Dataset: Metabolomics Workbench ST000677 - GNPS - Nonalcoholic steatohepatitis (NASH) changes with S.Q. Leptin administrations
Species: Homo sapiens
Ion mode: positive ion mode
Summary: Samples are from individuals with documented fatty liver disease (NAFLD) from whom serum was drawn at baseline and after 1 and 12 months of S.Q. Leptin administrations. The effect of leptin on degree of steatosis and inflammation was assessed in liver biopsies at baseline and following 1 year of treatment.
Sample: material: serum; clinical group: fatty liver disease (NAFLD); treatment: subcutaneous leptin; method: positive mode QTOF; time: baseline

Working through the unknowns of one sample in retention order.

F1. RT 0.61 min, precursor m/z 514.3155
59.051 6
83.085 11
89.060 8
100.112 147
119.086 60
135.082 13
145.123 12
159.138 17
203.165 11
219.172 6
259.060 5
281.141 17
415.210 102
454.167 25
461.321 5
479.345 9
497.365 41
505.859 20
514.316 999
Small ions: 145.123 C8H17O2+, 119.086 C9H11+, 100.112 C6H14N+, 89.060 C4H9O2+, 83.085 C6H11+.

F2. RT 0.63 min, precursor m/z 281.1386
57.037 35
61.030 38
69.035 128
83.049 35
85.029 51 C4H5O2+
91.041 23
91.053 56
105.069 37
107.085 296 C8H11+
111.045 58 C6H7O2+
119.086 64 C9H11+
129.055 93 C6H9O3+
133.064 65 C9H9O+
135.080 973 C9H11O+
147.065 148 C6H11O4+
149.022 170
150.026 224
151.028 276
206.089 30
207.094 69
281.138 999 precursor
Likely formula C15H20O5 ([M+H]+, ion C15H21O5+).

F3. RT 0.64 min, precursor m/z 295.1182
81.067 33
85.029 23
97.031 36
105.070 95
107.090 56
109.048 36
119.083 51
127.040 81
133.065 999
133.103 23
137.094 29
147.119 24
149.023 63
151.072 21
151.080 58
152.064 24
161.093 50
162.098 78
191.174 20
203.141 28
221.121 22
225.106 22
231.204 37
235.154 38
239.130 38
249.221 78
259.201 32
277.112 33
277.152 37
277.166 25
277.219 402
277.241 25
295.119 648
Neutral losses: C6H10O5 to 133.065. Small ions: 127.040 C6H7O3+, 105.070 C8H9+.

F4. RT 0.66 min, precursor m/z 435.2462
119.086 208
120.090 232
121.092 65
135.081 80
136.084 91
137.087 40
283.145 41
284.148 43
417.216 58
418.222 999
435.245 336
Candidate ion formulas, none certain: C21H36N2NaO6+ (score 0.16, explains 73%). Small ions: 135.081 C9H11O+, 119.086 C9H11+.

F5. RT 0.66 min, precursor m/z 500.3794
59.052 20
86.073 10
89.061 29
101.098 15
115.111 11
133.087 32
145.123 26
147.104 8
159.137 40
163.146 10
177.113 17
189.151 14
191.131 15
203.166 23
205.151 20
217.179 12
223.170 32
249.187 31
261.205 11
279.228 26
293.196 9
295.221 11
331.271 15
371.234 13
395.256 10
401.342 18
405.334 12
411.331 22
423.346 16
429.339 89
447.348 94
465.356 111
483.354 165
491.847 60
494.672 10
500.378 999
Neutral losses: NH3 to 483.354. Small ions: 145.123 C8H17O2+, 133.087 C6H13O3+, 89.061 C4H9O2+. Often a marker: 133.087 (polyethylene glycol unit), 89.061 (polyethylene glycol unit); isomers are possible.

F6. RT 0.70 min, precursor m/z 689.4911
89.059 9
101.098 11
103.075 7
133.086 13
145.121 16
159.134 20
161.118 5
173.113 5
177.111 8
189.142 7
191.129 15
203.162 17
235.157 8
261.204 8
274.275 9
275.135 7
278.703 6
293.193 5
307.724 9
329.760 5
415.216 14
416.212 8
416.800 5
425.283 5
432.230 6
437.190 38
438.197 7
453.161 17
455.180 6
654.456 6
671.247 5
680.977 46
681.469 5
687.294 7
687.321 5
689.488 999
Small ions: 161.118 C8H17O3+, 89.059 C4H9O2+. Often a marker: 89.059 (polyethylene glycol unit); isomers are possible.

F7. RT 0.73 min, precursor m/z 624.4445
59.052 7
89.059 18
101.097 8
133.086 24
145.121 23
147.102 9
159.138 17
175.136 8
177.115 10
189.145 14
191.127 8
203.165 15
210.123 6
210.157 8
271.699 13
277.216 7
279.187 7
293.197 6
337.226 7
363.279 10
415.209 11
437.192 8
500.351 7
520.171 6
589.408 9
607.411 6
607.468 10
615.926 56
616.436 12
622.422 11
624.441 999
Neutral losses: H2O + NH3 to 589.408. Small ions: 101.097 C6H13O+, 89.059 C4H9O2+. Often a marker: 89.059 (polyethylene glycol unit); isomers are possible.

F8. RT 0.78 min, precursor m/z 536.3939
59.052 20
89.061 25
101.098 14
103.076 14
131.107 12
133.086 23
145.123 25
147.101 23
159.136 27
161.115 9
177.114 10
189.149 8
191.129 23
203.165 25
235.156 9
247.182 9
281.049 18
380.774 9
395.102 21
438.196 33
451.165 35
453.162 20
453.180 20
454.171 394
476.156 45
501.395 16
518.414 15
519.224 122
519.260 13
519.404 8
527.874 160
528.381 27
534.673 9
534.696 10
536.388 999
Small ions: 145.123 C8H17O2+, 89.061 C4H9O2+.

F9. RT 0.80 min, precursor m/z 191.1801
55.057 30
65.040 25
69.074 55
77.042 126
79.057 73
83.085 93 C6H11+
91.056 219
93.070 114 C7H9+
103.054 31
105.071 165
107.083 111
107.094 37
109.101 48 C8H13+
115.056 33
119.086 201 C9H11+
120.095 88
121.103 327
131.093 23
132.080 106
133.102 181 C10H13+
135.116 999 C10H15+
148.126 87
149.022 75
149.134 106
156.073 38
191.178 787 precursor
Ion formula C14H23+; adduct and structure open. This scan alone may not settle the call.

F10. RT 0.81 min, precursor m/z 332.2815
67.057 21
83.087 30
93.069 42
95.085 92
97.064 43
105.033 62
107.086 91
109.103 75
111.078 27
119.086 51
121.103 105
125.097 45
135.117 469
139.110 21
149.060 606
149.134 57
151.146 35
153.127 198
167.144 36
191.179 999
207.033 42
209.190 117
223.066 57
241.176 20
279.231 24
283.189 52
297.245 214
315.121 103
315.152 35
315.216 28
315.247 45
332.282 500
Likely formula C18H34O4 ([M+NH4]+, ion C18H38NO4+).

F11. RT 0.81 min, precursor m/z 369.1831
83.050 95 C5H7O+
147.115 21
175.013 51
227.044 36
257.057 101 C13H9N2O4+
313.119 999 C17H17N2O4+
352.276 39
369.181 872 precursor
Best ion formula, uncertain: C21H25N2O4+.

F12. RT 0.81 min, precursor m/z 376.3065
55.063 23
67.056 21
81.074 18
83.085 51 C6H11+
87.043 29
88.117 79
89.059 36
93.069 34 C7H9+
95.087 84
97.063 57
107.085 112 C8H11+
109.104 110
119.086 71 C9H11+
121.102 126 C9H13+
123.116 32
125.097 23
133.086 130
135.117 550 C10H15+
149.131 95
151.096 564 C6H15O4+
153.127 150 C10H17O+
167.144 73 C11H19O+
169.109 18
191.177 691
209.188 100
253.216 79
256.965 151
297.237 80
341.214 57
341.269 291 C20H37O4+
341.304 32
358.244 39
359.198 19
359.237 39
359.276 94
376.307 999 precursor
Best ion formula, uncertain: C20H42NO5+.

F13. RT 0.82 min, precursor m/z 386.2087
83.050 55
175.015 31
227.045 23
257.058 83 C11H14O5P+
313.120 815 C15H22O5P+
369.183 999 C19H30O5P+
386.205 266 precursor
Best ion formula, uncertain: C19H33NO5P+.

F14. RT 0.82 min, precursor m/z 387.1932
83.049 33 C5H7O+
105.071 25
133.066 18
157.098 20
175.015 279
227.045 34 C12H7N2O3+
231.078 55
257.057 35 C13H9N2O4+
275.067 81 C13H11N2O5+
313.117 97 C17H17N2O4+
314.124 325
327.082 35
331.130 799 C17H19N2O5+
352.250 18
369.204 22
370.185 529
387.194 999 precursor
Best ion formula, uncertain: C21H27N2O5+. Another ion of the same compound would help confirm this.

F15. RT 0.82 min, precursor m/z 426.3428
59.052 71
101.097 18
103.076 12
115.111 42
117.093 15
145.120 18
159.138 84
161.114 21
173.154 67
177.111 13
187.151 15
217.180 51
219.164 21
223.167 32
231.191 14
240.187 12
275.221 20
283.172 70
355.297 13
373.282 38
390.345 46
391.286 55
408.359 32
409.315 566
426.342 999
Neutral losses: NH3 to 409.315. Small ions: 173.154 C10H21O2+.

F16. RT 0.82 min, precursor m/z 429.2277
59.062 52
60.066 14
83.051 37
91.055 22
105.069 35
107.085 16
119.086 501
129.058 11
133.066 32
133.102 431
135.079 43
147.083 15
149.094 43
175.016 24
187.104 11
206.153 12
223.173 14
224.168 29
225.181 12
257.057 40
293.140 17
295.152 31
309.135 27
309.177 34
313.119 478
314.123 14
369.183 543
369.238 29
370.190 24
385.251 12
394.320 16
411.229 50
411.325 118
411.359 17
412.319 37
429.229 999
Small ions: 133.102 C10H13+, 119.086 C9H11+.
